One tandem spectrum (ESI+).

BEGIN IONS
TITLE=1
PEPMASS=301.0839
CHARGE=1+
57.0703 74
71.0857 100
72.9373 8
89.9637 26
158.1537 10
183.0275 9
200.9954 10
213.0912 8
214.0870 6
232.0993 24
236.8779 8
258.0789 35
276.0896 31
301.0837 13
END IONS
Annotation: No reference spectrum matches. Formula: undetermined. Neutral losses: HNCO to 258.0789. Small ions: 71.0857 C5H11+, 57.0703 C4H9+. Observed at 273 s.

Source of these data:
Organism: Rattus
MS platform: Q Exactive
Preparation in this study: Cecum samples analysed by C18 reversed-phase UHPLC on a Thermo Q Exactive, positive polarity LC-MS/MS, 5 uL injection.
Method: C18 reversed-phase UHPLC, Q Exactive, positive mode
Material: cecum
Study: SEED - Rat Cecum
